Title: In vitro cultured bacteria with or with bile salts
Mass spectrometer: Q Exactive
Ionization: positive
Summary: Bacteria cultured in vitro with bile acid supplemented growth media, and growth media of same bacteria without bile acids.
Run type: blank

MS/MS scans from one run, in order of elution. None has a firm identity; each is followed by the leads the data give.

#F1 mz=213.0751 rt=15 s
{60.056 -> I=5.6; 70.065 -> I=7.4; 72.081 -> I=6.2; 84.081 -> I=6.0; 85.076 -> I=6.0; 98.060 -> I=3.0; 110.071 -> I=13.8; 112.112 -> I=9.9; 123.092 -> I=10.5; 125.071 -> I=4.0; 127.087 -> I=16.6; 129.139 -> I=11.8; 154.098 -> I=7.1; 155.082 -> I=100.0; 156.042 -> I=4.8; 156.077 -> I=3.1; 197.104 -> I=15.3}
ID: Tentatively Arginine, NC(N)=NCCCC(N)C(=O)O (C6H14N4O2, [M+K]+). Class: Carboxylic acids and derivatives. This ion alone may not settle the call. Confidence 0.57.
Assigned peaks: m/z 70.065 C4H8N+; m/z 72.081 C4H10N+; m/z 84.081 C5H10N+; m/z 85.076 C4H9N2+; m/z 110.071 C5H8N3+; m/z 127.087 C6H11N2O+ (loss of H3KN2O); m/z 156.042 C5H11KNO2+ (loss of CH3N3)

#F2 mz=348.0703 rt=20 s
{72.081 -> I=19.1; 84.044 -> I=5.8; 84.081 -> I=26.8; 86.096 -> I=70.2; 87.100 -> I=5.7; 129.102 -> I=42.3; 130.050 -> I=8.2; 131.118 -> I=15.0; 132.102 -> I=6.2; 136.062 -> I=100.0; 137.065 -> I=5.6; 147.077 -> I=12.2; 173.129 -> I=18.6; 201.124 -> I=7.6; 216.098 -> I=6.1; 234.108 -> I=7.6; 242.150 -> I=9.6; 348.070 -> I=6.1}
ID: [M+H]+ of C10H14N5O7P; probably 3'-AMP, Nc1ncnc2c1ncn2C1OC(CO)C(OP(=O)(O)O)C1O or a near isomer. Class: Purine nucleotides. Confidence 0.72.
Candidates for C10H14N5O7P [M+H]+, with the chance of each: 2'-Adenylic acid, Nc1ncnc2c1ncn2C1OC(CO)C(O)C1OP(=O)(O)O, p=0.30; 3'-AMP, Nc1ncnc2c1ncn2C1OC(CO)C(OP(=O)(O)O)C1O, p=0.10; Nc1ncnc2c1ncn2C1OC(CO)C(O)(P(=O)(O)O)C1O, p=0.06; Nc1ncnc2c1ncn2C1OC(CO)C2OP(O)(O)(O)OC21, p=0.05; Nc1ncnc2c1ncn2C1(P(=O)(O)O)OC(CO)C(O)C1O, p=0.04; something else, p=0.45
Assigned peaks: m/z 72.081 C4H10N+; m/z 84.044 C4H6NO+; m/z 84.081 C5H10N+; m/z 86.096 C5H12N+; m/z 129.102 C6H13N2O+; m/z 130.050 C5H8NO3+; m/z 136.062 C5H6N5+; m/z 147.077 C5H11N2O3+; m/z 216.098 C8H14N3O4+; m/z 348.070 precursor

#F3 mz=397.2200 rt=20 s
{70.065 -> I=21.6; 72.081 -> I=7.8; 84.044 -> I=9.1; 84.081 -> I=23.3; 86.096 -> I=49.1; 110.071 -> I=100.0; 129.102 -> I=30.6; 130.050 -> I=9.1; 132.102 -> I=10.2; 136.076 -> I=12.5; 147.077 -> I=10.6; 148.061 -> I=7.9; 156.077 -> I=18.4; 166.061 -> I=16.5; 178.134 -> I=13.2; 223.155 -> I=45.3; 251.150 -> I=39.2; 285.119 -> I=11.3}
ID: [M+H]+ of C17H28N6O5; a weak lead is CC(C)CC(NC(=O)C(N)Cc1cnc[nH]1)C(=O)NC(CCC(N)=O)C(=O)O or something close to it. Class: Polypeptides. Confidence 0.51.
Assigned peaks: m/z 70.065 C4H8N+; m/z 72.081 C4H10N+; m/z 84.044 C4H6NO+; m/z 84.081 C5H10N+; m/z 86.096 C5H12N+; m/z 110.071 C5H8N3+; m/z 129.102 C6H13N2O+; m/z 130.050 C5H8NO3+; m/z 132.102 C6H14NO2+; m/z 136.076 C8H10NO+; m/z 147.077 C5H11N2O3+; m/z 148.061 C5H10NO4+; m/z 156.077 C6H10N3O2+; m/z 166.061 C7H8N3O2+; m/z 178.134 C10H16N3+; m/z 223.155 C11H19N4O+; m/z 251.150 C12H19N4O2+; m/z 285.119 C11H17N4O5+

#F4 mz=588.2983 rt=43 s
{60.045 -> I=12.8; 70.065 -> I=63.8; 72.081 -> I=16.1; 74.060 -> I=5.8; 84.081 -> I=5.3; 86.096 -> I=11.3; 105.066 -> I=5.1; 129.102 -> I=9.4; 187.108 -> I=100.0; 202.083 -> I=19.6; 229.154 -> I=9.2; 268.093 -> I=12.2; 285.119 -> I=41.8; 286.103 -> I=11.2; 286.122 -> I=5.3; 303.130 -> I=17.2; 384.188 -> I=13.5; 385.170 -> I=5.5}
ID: Best ion formula, uncertain: C24H42N7O10+. Confidence 0.59.
Assigned peaks: m/z 60.045 C2H6NO+; m/z 70.065 C4H8N+; m/z 72.081 C4H10N+; m/z 74.060 C3H8NO+; m/z 84.081 C5H10N+; m/z 86.096 C5H12N+; m/z 105.066 C3H9N2O2+; m/z 129.102 C6H13N2O+; m/z 187.108 C8H15N2O3+; m/z 202.083 C7H12N3O4+; m/z 229.154 C11H21N2O3+; m/z 268.093 C11H14N3O5+; m/z 286.103 C11H16N3O6+

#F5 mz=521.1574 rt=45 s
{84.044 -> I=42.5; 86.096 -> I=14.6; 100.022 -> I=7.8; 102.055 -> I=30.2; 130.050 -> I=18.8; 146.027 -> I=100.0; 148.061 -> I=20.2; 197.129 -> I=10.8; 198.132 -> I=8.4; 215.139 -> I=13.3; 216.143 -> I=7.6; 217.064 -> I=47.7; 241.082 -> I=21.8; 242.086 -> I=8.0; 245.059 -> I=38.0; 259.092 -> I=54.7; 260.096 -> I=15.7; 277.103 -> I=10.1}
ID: By mass alone: 148.061 C5H10NO4+, 130.050 C5H8NO3+, 102.055 C4H8NO2+, 86.096 C5H12N+, 84.044 C4H6NO+. Often a marker: 84.044 (glutamate or glutamine fragment); isomers are possible.

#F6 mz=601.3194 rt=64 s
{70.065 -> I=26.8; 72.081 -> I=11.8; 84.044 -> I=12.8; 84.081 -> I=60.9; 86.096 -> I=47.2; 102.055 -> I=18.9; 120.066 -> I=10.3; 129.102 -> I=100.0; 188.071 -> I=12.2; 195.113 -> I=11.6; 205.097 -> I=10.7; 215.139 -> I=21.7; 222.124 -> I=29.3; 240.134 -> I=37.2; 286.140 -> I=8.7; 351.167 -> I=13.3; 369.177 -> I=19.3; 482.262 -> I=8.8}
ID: Ion C26H45N6O10+, likely [M+H]+ of C26H44N6O10; structure open. Class: Polypeptides. Confidence 0.89.
Candidates for C26H44N6O10 [M+H]+, with the chance of each: CCC(C)C(NC(=O)C(CCC(=O)O)NC(=O)C(CCCCN)NC(=O)C1CCC(=O)N1)C(=O)NC(C(=O)O)C(C)O (in silico), p=0.12; something else, p=0.88
Assigned peaks: m/z 70.065 C4H8N+; m/z 72.081 C4H10N+; m/z 84.044 C4H6NO+; m/z 84.081 C5H10N+; m/z 86.096 C5H12N+; m/z 102.055 C4H8NO2+; m/z 120.066 C4H10NO3+; m/z 129.102 C6H13N2O+; m/z 188.071 C11H10NO2+; m/z 195.113 C10H15N2O2+; m/z 205.097 C11H13N2O2+; m/z 215.139 C10H19N2O3+; m/z 222.124 C11H16N3O2+; m/z 240.134 C11H18N3O3+; m/z 286.140 C12H20N3O5+; m/z 482.262 C22H36N5O7+

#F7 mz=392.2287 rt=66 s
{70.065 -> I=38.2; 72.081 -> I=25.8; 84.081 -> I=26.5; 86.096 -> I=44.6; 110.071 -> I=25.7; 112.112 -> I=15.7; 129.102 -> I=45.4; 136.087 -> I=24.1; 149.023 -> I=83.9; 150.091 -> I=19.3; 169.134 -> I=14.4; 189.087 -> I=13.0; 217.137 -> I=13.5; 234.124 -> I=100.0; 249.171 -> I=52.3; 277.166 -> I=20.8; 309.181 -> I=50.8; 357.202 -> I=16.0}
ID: Best ion formula, uncertain: C17H31N5NaO4+. This ion alone may not settle the call. Confidence 0.68.
Assigned peaks: m/z 70.065 C4H8N+; m/z 72.081 C4H10N+; m/z 84.081 C5H10N+; m/z 86.096 C5H12N+; m/z 110.071 C5H8N3+; m/z 112.112 C7H14N+; m/z 129.102 C6H13N2O+; m/z 136.087 C7H10N3+; m/z 149.023 C8H5O3+; m/z 150.091 C9H12NO+; m/z 169.134 C9H17N2O+; m/z 189.087 C7H13N2O4+; m/z 234.124 C12H16N3O2+; m/z 249.171 C13H21N4O+; m/z 277.166 C14H21N4O2+; m/z 309.181 C16H25N2O4+ (loss of CH6N3Na)

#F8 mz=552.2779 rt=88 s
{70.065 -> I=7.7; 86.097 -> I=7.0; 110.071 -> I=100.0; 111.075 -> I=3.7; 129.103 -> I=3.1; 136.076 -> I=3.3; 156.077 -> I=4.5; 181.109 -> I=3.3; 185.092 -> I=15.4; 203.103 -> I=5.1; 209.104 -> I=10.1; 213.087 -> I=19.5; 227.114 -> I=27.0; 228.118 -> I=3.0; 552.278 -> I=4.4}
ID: Best ion formula, uncertain: C24H38N7O8+. Class: Polypeptides. Confidence 0.82.
Assigned peaks: m/z 70.065 C4H8N+; m/z 86.097 C5H12N+; m/z 110.071 C5H8N3+; m/z 156.077 C6H10N3O2+; m/z 185.092 C8H13N2O3+; m/z 203.103 C8H15N2O4+; m/z 209.104 C9H13N4O2+; m/z 213.087 C9H13N2O4+; m/z 552.278 precursor

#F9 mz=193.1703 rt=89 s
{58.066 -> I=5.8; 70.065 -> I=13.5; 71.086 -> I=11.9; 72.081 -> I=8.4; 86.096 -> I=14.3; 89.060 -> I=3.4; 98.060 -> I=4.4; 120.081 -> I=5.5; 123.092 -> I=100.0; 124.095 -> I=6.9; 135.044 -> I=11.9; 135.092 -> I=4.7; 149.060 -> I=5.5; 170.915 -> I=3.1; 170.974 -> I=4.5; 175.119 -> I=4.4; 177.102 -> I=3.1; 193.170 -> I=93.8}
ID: Best ion formula, uncertain: C12H21N2+. This spectrum alone may not be enough to confirm it. Confidence 0.80.
Assigned peaks: m/z 58.066 C3H8N+; m/z 70.065 C4H8N+; m/z 71.086 C5H11+; m/z 72.081 C4H10N+; m/z 86.096 C5H12N+; m/z 120.081 C8H10N+ (loss of C4H11N); m/z 123.092 C7H11N2+ (loss of C5H10); m/z 135.092 C8H11N2+ (loss of C4H10); m/z 193.170 precursor

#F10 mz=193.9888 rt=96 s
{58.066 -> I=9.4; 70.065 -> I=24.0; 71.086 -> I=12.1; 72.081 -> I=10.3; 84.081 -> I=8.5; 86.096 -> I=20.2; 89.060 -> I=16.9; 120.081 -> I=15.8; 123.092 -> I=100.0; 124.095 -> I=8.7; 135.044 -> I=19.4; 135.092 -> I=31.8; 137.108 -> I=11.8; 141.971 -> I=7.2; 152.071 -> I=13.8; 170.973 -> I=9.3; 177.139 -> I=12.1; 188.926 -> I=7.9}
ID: No annotation.

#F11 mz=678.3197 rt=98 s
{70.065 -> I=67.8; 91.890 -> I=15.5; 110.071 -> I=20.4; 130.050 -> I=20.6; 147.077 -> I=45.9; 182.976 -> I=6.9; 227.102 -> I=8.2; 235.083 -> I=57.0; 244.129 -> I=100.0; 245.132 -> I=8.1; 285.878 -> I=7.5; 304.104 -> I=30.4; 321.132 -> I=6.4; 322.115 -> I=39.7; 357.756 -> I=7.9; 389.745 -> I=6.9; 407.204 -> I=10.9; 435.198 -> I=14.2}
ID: Best ion formula, uncertain: C29H44N9O10+. Class: Polypeptides. Confidence 0.85.
Assigned peaks: m/z 70.065 C4H8N+; m/z 110.071 C5H8N3+; m/z 130.050 C5H8NO3+; m/z 147.077 C5H11N2O3+; m/z 227.102 C10H15N2O4+; m/z 235.083 C10H11N4O3+; m/z 244.129 C10H18N3O4+

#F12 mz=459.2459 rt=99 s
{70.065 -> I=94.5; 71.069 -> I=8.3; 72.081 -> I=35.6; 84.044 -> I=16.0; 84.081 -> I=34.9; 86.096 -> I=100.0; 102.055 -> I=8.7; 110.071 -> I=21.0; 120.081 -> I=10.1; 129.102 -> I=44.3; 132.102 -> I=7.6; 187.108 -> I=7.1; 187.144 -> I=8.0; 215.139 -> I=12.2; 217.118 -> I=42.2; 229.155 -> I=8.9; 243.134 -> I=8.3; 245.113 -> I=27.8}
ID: Best ion formula, uncertain: C20H35N4O8+. Confidence 0.83.
Assigned peaks: m/z 70.065 C4H8N+; m/z 72.081 C4H10N+; m/z 84.044 C4H6NO+; m/z 84.081 C5H10N+; m/z 86.096 C5H12N+; m/z 102.055 C4H8NO2+; m/z 110.071 C5H8N3+; m/z 120.081 C8H10N+; m/z 129.102 C6H13N2O+; m/z 132.102 C6H14NO2+; m/z 187.108 C8H15N2O3+; m/z 187.144 C9H19N2O2+; m/z 215.139 C10H19N2O3+; m/z 217.118 C9H17N2O4+; m/z 229.155 C11H21N2O3+; m/z 243.134 C11H19N2O4+; m/z 245.113 C10H17N2O5+

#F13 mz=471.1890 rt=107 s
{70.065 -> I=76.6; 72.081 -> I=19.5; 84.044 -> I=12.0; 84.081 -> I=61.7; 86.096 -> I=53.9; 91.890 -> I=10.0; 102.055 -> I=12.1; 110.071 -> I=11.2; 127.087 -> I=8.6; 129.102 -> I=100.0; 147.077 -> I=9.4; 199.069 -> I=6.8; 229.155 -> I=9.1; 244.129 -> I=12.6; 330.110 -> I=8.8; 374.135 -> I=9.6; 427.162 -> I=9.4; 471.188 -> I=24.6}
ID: Ion C18H32N4NaO7S+, likely [M+Na]+ of C18H32N4O7S; structure open. Class: Carboxylic acids and derivatives. This ion alone may not settle the call. Confidence 0.90.
Assigned peaks: m/z 70.065 C4H8N+; m/z 72.081 C4H10N+; m/z 84.044 C4H6NO+; m/z 84.081 C5H10N+; m/z 86.096 C5H12N+; m/z 102.055 C4H8NO2+; m/z 110.071 C5H8N3+; m/z 127.087 C6H11N2O+; m/z 129.102 C6H13N2O+; m/z 147.077 C5H11N2O3+; m/z 199.069 C6H12N2NaO4+; m/z 229.155 C11H21N2O3+; m/z 244.129 C10H18N3O4+; m/z 330.110 C11H21N3NaO5S+; m/z 374.135 C13H25N3NaO6S+ (loss of C5H7NO); m/z 427.162 C16H28N4NaO6S+ (loss of C2H4O); m/z 471.188 precursor

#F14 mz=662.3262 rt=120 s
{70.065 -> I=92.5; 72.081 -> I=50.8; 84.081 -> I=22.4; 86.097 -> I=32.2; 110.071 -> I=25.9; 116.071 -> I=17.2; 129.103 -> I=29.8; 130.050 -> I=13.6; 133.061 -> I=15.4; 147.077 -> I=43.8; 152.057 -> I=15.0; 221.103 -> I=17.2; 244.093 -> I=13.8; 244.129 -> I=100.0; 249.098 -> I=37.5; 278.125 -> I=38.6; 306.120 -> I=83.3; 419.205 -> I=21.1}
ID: Ion C29H44N9O9+, likely [M+H]+ of C29H43N9O9; structure open. Class: Polypeptides. Confidence 0.87.
Candidates for C29H43N9O9 [M+H]+, with the chance of each: CCC(C)C(NC(=O)CNC(=O)C(Cc1cnc[nH]1)NC(=O)C1CCC(=O)N1)C(=O)N1CCCC1C(=O)NC(CCC(N)=O)C(=O)O (in silico), p=0.08; CC(C)CC(NC(=O)CNC(=O)C(Cc1cnc[nH]1)NC(=O)C1CCC(=O)N1)C(=O)N1CCCC1C(=O)NC(CCC(N)=O)C(=O)O (in silico), p=0.03; something else, p=0.89
Assigned peaks: m/z 70.065 C4H8N+; m/z 72.081 C4H10N+; m/z 84.081 C5H10N+; m/z 86.097 C5H12N+; m/z 110.071 C5H8N3+; m/z 116.071 C5H10NO2+; m/z 129.103 C6H13N2O+; m/z 130.050 C5H8NO3+; m/z 133.061 C4H9N2O3+; m/z 147.077 C5H11N2O3+; m/z 152.057 C5H6N5O+; m/z 221.103 C10H13N4O2+; m/z 244.093 C9H14N3O5+; m/z 244.129 C10H18N3O4+; m/z 249.098 C11H13N4O3+; m/z 419.205 C19H27N6O5+

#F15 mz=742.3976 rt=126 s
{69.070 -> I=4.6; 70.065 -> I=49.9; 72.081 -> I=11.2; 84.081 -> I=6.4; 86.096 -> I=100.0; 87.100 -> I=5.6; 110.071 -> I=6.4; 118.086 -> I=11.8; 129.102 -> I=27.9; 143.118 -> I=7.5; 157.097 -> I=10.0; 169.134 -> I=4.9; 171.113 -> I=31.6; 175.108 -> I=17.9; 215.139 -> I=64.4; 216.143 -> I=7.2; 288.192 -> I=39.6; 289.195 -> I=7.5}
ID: Best ion formula, uncertain: C33H56N7O12+. This spectrum alone may not be enough to confirm it. Confidence 0.55.
Candidates for C33H55N7O12 [M+H]+, with the chance of each: CCC(C)C(NC(=O)C(CCC(=O)O)NC(=O)CNC(=O)C1CCCN1C(=O)C(N)C(C)C)C(=O)NC(C(=O)NC(CCC(=O)O)C(=O)O)C(C)C, p=0.18; something else, p=0.82
Assigned peaks: m/z 69.070 C5H9+; m/z 70.065 C4H8N+; m/z 72.081 C4H10N+; m/z 84.081 C5H10N+; m/z 86.096 C5H12N+; m/z 110.071 C5H8N3+; m/z 118.086 C5H12NO2+; m/z 129.102 C6H13N2O+; m/z 143.118 C7H15N2O+; m/z 157.097 C7H13N2O2+; m/z 169.134 C9H17N2O+; m/z 171.113 C8H15N2O2+; m/z 175.108 C7H15N2O3+; m/z 215.139 C10H19N2O3+; m/z 288.192 C13H26N3O4+

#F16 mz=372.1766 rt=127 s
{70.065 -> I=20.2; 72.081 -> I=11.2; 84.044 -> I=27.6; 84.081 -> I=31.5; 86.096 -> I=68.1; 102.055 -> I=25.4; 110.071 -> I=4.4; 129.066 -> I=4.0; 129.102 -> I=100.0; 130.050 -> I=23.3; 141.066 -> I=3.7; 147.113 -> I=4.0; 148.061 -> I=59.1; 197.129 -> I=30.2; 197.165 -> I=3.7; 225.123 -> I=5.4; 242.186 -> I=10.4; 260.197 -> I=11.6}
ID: Ion C16H26N3O7+, likely [M+H]+ of C16H25N3O7; structure open. Class: Polypeptides. Confidence 0.88.
Candidates, with the chance of each: CC(C)CC(NC(=O)C1CCC(=O)N1)C(=O)NC(CCC(=O)O)C(=O)O as [M+H]+ (in silico), p=0.15; Glu-Leu-Glu, CC(C)CC(NC(=O)C(N)CCC(=O)O)C(=O)NC(CCC(=O)O)C(=O)O as [M+H-H2O]+, p=0.10; something else, p=0.75
Assigned peaks: m/z 70.065 C4H8N+; m/z 72.081 C4H10N+; m/z 84.044 C4H6NO+; m/z 84.081 C5H10N+; m/z 86.096 C5H12N+; m/z 102.055 C4H8NO2+; m/z 110.071 C5H8N3+; m/z 129.102 C6H13N2O+; m/z 130.050 C5H8NO3+; m/z 147.113 C6H15N2O2+; m/z 148.061 C5H10NO4+; m/z 197.129 C10H17N2O2+; m/z 225.123 C11H17N2O3+; m/z 242.186 C12H24N3O2+

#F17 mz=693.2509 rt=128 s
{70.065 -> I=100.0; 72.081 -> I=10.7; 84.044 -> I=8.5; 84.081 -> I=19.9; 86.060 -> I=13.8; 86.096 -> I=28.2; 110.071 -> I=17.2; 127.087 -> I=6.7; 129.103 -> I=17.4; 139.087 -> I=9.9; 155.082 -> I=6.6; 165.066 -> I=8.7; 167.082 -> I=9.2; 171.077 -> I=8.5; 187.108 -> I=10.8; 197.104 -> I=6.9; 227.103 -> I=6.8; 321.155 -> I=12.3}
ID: By mass alone: 171.077 C7H11N2O3+, 167.082 C8H11N2O2+, 155.082 C7H11N2O2+, 139.087 C7H11N2O+, 129.103 C6H13N2O+, 127.087 C6H11N2O+, 110.071 C5H8N3+, 86.096 C5H12N+, 86.060 C4H8NO+, 84.081 C5H10N+, 84.044 C4H6NO+, 72.081 C4H10N+, 70.065 C4H8N+. Often a marker: 110.071 (histidine immonium), 86.096 (leucine or isoleucine immonium), 84.081 (lysine or pipecolate immonium); isomers are possible. Formula candidates: C33H37N6O11+ (score 0.11, explains 100%).

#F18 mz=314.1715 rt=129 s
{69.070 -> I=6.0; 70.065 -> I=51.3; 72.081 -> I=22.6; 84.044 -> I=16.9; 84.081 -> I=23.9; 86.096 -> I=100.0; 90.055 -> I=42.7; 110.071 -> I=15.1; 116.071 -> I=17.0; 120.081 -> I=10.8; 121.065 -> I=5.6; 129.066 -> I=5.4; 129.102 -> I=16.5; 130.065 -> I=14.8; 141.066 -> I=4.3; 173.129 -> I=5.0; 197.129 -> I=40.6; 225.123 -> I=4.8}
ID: Best ion formula, uncertain: C14H24N3O5+. Confidence 0.58.
Assigned peaks: m/z 69.070 C5H9+; m/z 70.065 C4H8N+; m/z 72.081 C4H10N+; m/z 84.044 C4H6NO+; m/z 84.081 C5H10N+; m/z 86.096 C5H12N+; m/z 90.055 C3H8NO2+; m/z 110.071 C5H8N3+; m/z 116.071 C5H10NO2+; m/z 120.081 C8H10N+; m/z 121.065 C8H9O+; m/z 129.066 C5H9N2O2+; m/z 129.102 C6H13N2O+; m/z 130.065 C9H8N+; m/z 141.066 C6H9N2O2+; m/z 173.129 C8H17N2O2+; m/z 197.129 C10H17N2O2+; m/z 225.123 C11H17N2O3+ (loss of C3H7NO2)

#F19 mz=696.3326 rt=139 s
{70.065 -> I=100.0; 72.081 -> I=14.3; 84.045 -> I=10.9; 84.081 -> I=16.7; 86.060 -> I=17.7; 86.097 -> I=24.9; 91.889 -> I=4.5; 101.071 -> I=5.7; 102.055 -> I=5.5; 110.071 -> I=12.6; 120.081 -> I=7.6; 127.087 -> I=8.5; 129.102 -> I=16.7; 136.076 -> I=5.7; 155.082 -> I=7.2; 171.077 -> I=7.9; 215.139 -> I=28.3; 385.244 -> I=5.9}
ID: Ion C32H47N7NaO9+, likely [M+Na]+ of C32H47N7O9; structure open. This scan alone may not settle the call. Confidence 0.89.
Candidates for C32H47N7O9 [M+Na]+, with the chance of each: CC(N)C(=O)NC(C(=O)N1CCCC1C(=O)NC(Cc1ccc(O)cc1)C(=O)N1CCCC1C(=O)NC(CCC(N)=O)C(=O)O)C(C)C, p=0.10; CCC(C)C(NC(=O)CN)C(=O)N1CCCC1C(=O)NC(Cc1ccc(O)cc1)C(=O)N1CCCC1C(=O)NC(CCC(N)=O)C(=O)O (in silico), p=0.03; something else, p=0.87
Assigned peaks: m/z 70.065 C4H8N+; m/z 72.081 C4H10N+; m/z 84.045 C4H6NO+; m/z 84.081 C5H10N+; m/z 86.060 C4H8NO+; m/z 86.097 C5H12N+; m/z 101.071 C4H9N2O+; m/z 102.055 C4H8NO2+; m/z 110.071 C5H8N3+; m/z 120.081 C8H10N+; m/z 127.087 C6H11N2O+; m/z 129.102 C6H13N2O+; m/z 136.076 C8H10NO+; m/z 155.082 C7H11N2O2+; m/z 171.077 C7H11N2O3+; m/z 215.139 C10H19N2O3+

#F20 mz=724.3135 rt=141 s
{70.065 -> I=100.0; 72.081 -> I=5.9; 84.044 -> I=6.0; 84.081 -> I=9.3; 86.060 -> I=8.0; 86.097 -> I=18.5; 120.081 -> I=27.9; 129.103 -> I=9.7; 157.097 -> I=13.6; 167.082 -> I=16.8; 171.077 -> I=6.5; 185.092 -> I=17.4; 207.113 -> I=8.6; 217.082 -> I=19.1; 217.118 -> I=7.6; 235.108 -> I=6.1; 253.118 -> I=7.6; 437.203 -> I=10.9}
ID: Ion C31H46N7O13+, likely [M+H]+ of C31H45N7O13; structure open. Class: Polypeptides. Confidence 0.90.
Candidates for C31H45N7O13 [M+H]+, with the chance of each: CC(NC(=O)C(CC(=O)O)NC(=O)C(N)C(C)O)C(=O)N1CCCC1C(=O)NC(CO)C(=O)NC(Cc1ccccc1)C(=O)NC(CO)C(=O)O (in silico), p=0.20; something else, p=0.80
Assigned peaks: m/z 70.065 C4H8N+; m/z 72.081 C4H10N+; m/z 84.044 C4H6NO+; m/z 84.081 C5H10N+; m/z 86.060 C4H8NO+; m/z 86.097 C5H12N+; m/z 120.081 C8H10N+; m/z 129.103 C6H13N2O+; m/z 157.097 C7H13N2O2+; m/z 167.082 C8H11N2O2+; m/z 171.077 C7H11N2O3+; m/z 185.092 C8H13N2O3+; m/z 207.113 C11H15N2O2+; m/z 217.082 C8H13N2O5+; m/z 217.118 C9H17N2O4+; m/z 235.108 C12H15N2O3+; m/z 253.118 C12H17N2O4+

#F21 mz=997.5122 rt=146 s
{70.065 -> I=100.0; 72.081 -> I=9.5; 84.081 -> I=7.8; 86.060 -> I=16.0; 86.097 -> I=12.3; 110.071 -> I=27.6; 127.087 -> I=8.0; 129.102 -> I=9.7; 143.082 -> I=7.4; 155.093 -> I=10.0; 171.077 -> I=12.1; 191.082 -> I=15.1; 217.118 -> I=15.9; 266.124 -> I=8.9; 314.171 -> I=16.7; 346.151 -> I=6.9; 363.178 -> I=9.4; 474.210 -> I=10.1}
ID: By mass alone: 171.077 C7H11N2O3+, 155.093 C6H11N4O+, 143.082 C6H11N2O2+, 129.102 C6H13N2O+, 127.087 C6H11N2O+, 110.071 C5H8N3+, 86.097 C5H12N+, 86.060 C4H8NO+, 84.081 C5H10N+, 72.081 C4H10N+, 70.065 C4H8N+. Often a marker: 110.071 (histidine immonium), 70.065 (proline immonium); isomers are possible.

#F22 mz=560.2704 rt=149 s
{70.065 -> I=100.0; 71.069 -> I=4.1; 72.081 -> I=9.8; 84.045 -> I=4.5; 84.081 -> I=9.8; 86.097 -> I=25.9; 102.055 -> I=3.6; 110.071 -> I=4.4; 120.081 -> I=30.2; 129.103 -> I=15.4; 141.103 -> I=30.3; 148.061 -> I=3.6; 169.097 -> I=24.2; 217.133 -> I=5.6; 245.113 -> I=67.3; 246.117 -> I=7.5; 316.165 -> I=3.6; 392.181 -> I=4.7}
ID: [M+H]+ of C27H37N5O8; probably CC(N)C(=O)N1CCCC1C(=O)NC(Cc1ccccc1)C(=O)N1CCCC1C(=O)NC(CCC(=O)O)C(=O)O or a near isomer. Class: Polypeptides. Confidence 0.76.
Candidates for C27H37N5O8 [M+H]+, with the chance of each: CC(N)C(=O)N1CCCC1C(=O)NC(Cc1ccccc1)C(=O)N1CCCC1C(=O)NC(CCC(=O)O)C(=O)O, p=0.76; something else, p=0.24
Assigned peaks: m/z 70.065 C4H8N+; m/z 72.081 C4H10N+; m/z 84.045 C4H6NO+; m/z 84.081 C5H10N+; m/z 86.097 C5H12N+; m/z 110.071 C5H8N3+; m/z 120.081 C8H10N+; m/z 129.103 C6H13N2O+; m/z 141.103 C7H13N2O+; m/z 169.097 C8H13N2O2+; m/z 217.133 C13H17N2O+; m/z 245.113 C10H17N2O5+; m/z 392.181 C19H26N3O6+

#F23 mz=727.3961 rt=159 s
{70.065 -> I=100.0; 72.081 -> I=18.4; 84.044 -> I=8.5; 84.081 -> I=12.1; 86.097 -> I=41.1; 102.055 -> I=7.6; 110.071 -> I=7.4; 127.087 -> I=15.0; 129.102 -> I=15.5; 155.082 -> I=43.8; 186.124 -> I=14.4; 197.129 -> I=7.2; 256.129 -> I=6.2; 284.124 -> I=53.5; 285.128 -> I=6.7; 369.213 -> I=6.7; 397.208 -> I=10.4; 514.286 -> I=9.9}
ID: Best ion formula, uncertain: C32H55N8O11+. Confidence 0.64.
Assigned peaks: m/z 70.065 C4H8N+; m/z 72.081 C4H10N+; m/z 84.044 C4H6NO+; m/z 84.081 C5H10N+; m/z 86.097 C5H12N+; m/z 102.055 C4H8NO2+; m/z 110.071 C5H8N3+; m/z 127.087 C6H11N2O+; m/z 129.102 C6H13N2O+; m/z 155.082 C7H11N2O2+; m/z 186.124 C8H16N3O2+; m/z 197.129 C10H17N2O2+; m/z 256.129 C11H18N3O4+; m/z 284.124 C12H18N3O5+

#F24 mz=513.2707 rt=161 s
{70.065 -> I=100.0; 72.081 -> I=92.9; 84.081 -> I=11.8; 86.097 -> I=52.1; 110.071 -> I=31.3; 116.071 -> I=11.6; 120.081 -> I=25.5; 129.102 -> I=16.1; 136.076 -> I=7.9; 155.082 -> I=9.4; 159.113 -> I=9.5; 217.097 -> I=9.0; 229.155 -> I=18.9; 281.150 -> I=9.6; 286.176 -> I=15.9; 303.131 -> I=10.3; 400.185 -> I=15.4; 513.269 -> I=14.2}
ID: Ion C25H38N4NaO6+, likely [M+Na]+ of C25H38N4O6; structure open. This ion alone may not settle the call. Confidence 0.72.
Assigned peaks: m/z 70.065 C4H8N+; m/z 72.081 C4H10N+; m/z 84.081 C5H10N+; m/z 86.097 C5H12N+; m/z 110.071 C5H8N3+; m/z 116.071 C5H10NO2+; m/z 120.081 C8H10N+; m/z 129.102 C6H13N2O+; m/z 136.076 C8H10NO+; m/z 155.082 C7H11N2O2+; m/z 159.113 C7H15N2O2+; m/z 217.097 C12H13N2O2+; m/z 229.155 C11H21N2O3+; m/z 281.150 C14H21N2O4+; m/z 286.176 C13H24N3O4+; m/z 400.185 C19H27N3NaO5+; m/z 513.269 precursor

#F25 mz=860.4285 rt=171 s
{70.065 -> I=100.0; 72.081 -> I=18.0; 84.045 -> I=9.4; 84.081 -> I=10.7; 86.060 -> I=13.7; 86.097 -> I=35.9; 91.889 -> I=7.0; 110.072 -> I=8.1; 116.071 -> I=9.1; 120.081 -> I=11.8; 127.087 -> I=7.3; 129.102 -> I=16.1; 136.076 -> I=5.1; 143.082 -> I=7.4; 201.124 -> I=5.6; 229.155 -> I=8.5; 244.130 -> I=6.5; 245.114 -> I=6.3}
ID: Ion C41H59N9NaO10+, likely [M+Na]+ of C41H59N9O10; structure open. This ion alone may not settle the call. Confidence 0.86.
Assigned peaks: m/z 70.065 C4H8N+; m/z 72.081 C4H10N+; m/z 84.045 C4H6NO+; m/z 84.081 C5H10N+; m/z 86.060 C4H8NO+; m/z 86.097 C5H12N+; m/z 110.072 C5H8N3+; m/z 116.071 C5H10NO2+; m/z 120.081 C8H10N+; m/z 127.087 C6H11N2O+; m/z 129.102 C6H13N2O+; m/z 136.076 C8H10NO+; m/z 143.082 C6H11N2O2+; m/z 201.124 C9H17N2O3+; m/z 229.155 C11H21N2O3+
